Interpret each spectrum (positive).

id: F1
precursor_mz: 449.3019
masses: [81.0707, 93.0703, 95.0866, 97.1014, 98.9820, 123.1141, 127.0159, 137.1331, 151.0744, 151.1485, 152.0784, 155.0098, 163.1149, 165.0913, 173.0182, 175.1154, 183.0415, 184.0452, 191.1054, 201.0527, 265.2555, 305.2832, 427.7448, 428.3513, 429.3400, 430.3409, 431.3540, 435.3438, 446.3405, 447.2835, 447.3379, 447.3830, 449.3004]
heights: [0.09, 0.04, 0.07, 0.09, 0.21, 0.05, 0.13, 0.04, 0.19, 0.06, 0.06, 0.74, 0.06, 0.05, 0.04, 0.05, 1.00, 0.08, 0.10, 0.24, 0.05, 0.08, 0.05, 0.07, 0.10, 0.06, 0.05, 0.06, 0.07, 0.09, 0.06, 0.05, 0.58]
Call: Best ion formula, uncertain: C23H46O6P+. Retention 10.1 min.
Possible structures for C23H45O6P [M+H]+ (probability): CCCCCC=CCC=CCCCCCCCCOCC(O)COP(=O)(O)OCC (in silico), p=0.10; CCCCCCCCC=CCCCCCCCC1OCC(COP(=O)(OC)OC)O1, p=0.05; other, p=0.85
Annotated peaks: 93.0703 C7H9+; 97.1014 C7H13+; 127.0159 C2H8O4P+; 151.0744 C9H11O2+; 151.1485 C11H19+; 155.0098 C3H8O5P+; 165.0913 C10H13O2+; 183.0415 C5H12O5P+; 191.1054 C12H15O2+; 305.2832 C21H37O+ (loss of C2H9O5P); 449.3004 C23H46O6P+ precursor

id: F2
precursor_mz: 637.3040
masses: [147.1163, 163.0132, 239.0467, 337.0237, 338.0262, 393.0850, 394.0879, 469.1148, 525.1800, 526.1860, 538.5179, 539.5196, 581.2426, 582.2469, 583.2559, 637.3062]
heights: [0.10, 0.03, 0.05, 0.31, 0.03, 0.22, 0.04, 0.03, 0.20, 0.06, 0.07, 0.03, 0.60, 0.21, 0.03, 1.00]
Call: Best ion formula, uncertain: C33H51O8P2+. Retention 9.9 min.
Possible structures for C33H50O8P2 [M+H]+ (probability): CC(C)(C)c1ccc(OP2(=O)OCC3(CO2)COP(=O)(Oc2ccc(C(C)(C)C)cc2C(C)(C)C)OC3)c(C(C)(C)C)c1, p=0.28; other, p=0.72
Annotated peaks: 147.1163 C11H15+; 239.0467 C11H12O4P+; 337.0237 C11H15O8P2+; 393.0850 C15H23O8P2+; 469.1148 C21H27O8P2+ (loss of C12H24); 525.1800 C25H35O8P2+ (loss of C8H16); 581.2426 C29H43O8P2+ (loss of C4H8); 583.2559 C29H45O8P2+ (loss of C4H6); 637.3062 C33H51O8P2+ precursor

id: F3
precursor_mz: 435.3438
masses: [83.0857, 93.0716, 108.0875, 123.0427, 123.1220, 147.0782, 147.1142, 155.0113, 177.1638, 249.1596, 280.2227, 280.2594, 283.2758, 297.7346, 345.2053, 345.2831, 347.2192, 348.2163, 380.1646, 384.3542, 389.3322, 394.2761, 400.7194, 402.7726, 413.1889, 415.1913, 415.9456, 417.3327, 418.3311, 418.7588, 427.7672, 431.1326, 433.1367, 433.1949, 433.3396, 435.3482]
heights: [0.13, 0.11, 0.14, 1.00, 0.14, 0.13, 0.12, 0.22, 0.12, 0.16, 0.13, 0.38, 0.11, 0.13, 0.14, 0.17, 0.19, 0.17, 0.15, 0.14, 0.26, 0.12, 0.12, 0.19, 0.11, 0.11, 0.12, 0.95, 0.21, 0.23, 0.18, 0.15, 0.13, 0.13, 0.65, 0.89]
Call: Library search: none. No confident formula. Precursor loses H2O to 417.3327. Low-mass fragments fit 83.0857 C6H11+. Retention 9.9 min.

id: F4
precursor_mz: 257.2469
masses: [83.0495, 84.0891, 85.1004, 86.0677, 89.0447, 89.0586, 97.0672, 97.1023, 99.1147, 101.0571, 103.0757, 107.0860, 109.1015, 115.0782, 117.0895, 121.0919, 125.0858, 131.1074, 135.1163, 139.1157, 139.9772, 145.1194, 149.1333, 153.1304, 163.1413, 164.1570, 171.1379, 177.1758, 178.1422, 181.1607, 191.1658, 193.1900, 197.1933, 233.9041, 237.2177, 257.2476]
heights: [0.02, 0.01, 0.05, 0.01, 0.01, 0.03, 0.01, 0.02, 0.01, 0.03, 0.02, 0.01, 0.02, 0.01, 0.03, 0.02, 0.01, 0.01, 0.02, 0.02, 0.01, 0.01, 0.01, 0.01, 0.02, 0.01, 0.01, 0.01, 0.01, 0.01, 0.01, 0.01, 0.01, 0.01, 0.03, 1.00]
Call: Ion formula C16H33O2+; adduct and structure open. May be an in-source fragment. Retention 10.0 min.

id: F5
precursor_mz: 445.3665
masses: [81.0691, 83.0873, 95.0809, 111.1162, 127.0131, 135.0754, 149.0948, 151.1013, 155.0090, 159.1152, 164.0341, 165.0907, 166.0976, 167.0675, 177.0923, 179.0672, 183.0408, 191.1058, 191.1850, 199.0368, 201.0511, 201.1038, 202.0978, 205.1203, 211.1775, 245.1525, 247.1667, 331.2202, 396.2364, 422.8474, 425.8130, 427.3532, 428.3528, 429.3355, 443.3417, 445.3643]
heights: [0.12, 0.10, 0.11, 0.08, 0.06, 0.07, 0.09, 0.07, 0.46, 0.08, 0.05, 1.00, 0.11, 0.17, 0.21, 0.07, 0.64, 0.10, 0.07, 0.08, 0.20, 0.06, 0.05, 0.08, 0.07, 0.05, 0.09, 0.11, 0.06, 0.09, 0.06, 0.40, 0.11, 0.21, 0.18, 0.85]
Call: Best ion formula, uncertain: C29H49O3+. A better scan would help confirm this. Retention 10.0 min.

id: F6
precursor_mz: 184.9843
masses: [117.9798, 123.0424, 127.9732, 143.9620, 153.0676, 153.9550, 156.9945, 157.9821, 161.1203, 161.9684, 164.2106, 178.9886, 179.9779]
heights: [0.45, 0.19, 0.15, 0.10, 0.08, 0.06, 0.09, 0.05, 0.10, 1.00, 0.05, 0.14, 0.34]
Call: Likely inorganic or metal-containing ion. Retention 9.9 min.

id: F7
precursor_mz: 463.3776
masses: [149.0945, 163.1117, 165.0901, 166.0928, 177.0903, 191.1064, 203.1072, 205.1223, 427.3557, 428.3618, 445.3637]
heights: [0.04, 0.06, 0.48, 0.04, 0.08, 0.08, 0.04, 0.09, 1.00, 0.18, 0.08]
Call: [M+H]+ of C29H50O4; a weak lead is Cc1c(C)c2c(c(C)c1O)CCC(C)(CCCC(C)CCCC(C)(O)CCCC(C)(C)O)O2 or something close to it. Class: Prenol lipids. Retention 9.8 min.
Possible structures for C29H50O4 [M+H]+ (probability): Cc1c(C)c2c(c(C)c1O)CCC(C)(CCCC(C)CCCC(C)(O)CCCC(C)(C)O)O2, p=0.37; CC1=C(C)C(=O)C(CCC(C)(O)CCCC(C)CCCC(C)CCCC(C)(C)O)=C(C)C1=O, p=0.10; Cc1c(C)c2c(c(C)c1O)CCC(C)(CCCC(C)CC(O)CC(C)CCCC(C)(C)O)O2, p=0.09; Cc1c(C)c2c(c(C)c1O)CC(O)C(C)(CCCC(C)CCCC(C)CCCC(C)CO)O2 (in silico), p=0.04; other, p=0.40
Annotated peaks: 163.1117 C11H15O+; 165.0901 C10H13O2+; 177.0903 C11H13O2+; 191.1064 C12H15O2+; 205.1223 C13H17O2+; 427.3557 C29H47O2+ (loss of 2 H2O)

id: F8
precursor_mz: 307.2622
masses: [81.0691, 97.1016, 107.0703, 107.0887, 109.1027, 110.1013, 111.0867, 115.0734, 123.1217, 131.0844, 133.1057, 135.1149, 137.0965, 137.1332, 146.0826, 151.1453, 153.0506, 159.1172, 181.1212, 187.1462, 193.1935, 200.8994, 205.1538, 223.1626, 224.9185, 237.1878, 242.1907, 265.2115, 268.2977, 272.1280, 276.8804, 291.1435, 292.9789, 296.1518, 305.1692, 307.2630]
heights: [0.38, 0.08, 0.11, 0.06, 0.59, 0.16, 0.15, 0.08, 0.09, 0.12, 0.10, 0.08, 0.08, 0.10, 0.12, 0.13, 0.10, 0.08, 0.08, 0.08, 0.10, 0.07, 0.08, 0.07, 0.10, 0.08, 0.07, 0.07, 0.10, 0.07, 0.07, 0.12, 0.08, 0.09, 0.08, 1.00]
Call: Ion formula C20H35O2+; adduct and structure open. Retention 9.9 min.

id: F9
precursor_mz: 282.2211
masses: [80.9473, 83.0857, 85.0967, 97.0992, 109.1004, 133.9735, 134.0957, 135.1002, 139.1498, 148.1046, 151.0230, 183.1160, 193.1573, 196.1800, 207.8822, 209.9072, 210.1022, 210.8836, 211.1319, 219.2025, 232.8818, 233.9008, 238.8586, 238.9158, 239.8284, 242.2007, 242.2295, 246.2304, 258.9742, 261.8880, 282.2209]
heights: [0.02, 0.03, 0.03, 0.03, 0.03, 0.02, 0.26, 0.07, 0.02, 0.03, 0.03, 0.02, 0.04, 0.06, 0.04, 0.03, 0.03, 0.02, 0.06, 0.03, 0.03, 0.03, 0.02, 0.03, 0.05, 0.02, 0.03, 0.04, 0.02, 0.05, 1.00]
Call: Likely formula C20H27N ([M+H]+, ion C20H28N+). Retention 9.9 min.

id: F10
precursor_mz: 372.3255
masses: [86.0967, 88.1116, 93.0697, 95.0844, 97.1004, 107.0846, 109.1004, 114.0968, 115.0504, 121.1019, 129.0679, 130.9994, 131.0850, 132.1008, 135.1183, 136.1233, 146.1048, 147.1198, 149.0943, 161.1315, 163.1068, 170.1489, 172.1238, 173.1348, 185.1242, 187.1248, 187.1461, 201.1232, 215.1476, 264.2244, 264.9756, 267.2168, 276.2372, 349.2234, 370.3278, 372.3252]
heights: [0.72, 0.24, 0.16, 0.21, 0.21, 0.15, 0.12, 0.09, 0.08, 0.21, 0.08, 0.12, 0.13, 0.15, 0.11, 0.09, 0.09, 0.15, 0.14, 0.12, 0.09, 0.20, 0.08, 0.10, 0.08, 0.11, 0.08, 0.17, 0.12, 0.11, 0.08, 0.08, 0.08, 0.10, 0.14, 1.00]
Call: Best ion formula, uncertain: C25H42NO+. Retention 10.0 min.

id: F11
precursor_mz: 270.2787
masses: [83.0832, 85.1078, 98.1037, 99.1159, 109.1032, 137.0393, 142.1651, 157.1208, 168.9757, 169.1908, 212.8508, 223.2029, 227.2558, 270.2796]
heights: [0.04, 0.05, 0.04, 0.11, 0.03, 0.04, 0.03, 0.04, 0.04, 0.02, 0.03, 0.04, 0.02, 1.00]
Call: Best ion formula, uncertain: C17H36NO+. Retention 10.1 min.

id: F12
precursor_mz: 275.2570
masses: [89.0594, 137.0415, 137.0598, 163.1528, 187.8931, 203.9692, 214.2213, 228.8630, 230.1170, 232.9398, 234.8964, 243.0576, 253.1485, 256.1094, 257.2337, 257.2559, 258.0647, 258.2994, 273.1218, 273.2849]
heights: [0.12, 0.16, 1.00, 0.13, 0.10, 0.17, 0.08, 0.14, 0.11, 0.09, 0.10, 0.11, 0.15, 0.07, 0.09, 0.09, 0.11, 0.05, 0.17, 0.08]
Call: Best ion formula, uncertain: C16H35O3+. This ion alone may not settle the call. Retention 10.0 min.

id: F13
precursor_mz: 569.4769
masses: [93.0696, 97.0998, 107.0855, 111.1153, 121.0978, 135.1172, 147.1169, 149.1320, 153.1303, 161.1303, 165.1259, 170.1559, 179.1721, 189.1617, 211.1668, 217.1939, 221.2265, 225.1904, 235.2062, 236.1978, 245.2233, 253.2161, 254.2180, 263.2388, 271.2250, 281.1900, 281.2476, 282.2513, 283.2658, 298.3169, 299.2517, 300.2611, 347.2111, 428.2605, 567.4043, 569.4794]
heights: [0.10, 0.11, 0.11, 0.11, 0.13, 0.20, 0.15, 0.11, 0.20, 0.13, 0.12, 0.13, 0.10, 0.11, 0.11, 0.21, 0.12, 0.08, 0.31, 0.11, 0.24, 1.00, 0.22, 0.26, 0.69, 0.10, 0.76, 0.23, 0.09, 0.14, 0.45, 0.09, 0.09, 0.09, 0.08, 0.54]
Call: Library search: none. No confident formula. Low-mass fragments fit 149.1320 C11H17+, 147.1169 C11H15+, 107.0855 C8H11+, 93.0696 C7H9+. Retention 9.9 min.

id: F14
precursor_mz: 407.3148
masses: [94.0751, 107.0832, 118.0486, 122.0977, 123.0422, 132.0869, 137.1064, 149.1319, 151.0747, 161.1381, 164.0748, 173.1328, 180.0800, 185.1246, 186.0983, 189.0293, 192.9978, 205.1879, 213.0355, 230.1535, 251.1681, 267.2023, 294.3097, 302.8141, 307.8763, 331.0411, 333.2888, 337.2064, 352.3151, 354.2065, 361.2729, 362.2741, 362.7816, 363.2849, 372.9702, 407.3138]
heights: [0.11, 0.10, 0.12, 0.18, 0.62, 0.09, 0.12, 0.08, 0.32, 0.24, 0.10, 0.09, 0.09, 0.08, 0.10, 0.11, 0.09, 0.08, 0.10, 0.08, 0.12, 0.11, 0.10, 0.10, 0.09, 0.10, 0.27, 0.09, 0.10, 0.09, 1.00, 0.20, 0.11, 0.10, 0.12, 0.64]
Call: Best ion formula, uncertain: C25H43O4+. Retention 9.8 min.

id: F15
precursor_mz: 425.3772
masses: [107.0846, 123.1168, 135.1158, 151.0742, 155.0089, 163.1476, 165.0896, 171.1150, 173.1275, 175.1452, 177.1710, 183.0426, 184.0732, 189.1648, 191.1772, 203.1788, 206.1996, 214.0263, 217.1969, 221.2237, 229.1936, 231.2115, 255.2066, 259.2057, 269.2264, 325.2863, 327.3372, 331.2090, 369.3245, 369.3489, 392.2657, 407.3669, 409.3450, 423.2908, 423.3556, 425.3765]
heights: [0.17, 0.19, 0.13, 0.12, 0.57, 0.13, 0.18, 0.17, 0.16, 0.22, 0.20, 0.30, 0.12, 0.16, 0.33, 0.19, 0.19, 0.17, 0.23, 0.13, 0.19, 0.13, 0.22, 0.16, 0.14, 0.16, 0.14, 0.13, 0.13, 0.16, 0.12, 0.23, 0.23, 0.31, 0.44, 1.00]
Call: Best ion formula, uncertain: C30H49O+. Much of the strong signal is not assigned to this ion. Retention 9.9 min.

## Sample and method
Species: Mus musculus
Instrument: Bruker impact HD (Q-TOF)
Preparation in this study: Untargeted LC-MS/MS on a Bruker impact HD Q-TOF of extracts from maternal and fetal tissues, serum, urine, feces and cecal content.
This injection: time: embryonic day 17.5; material: feces
Study: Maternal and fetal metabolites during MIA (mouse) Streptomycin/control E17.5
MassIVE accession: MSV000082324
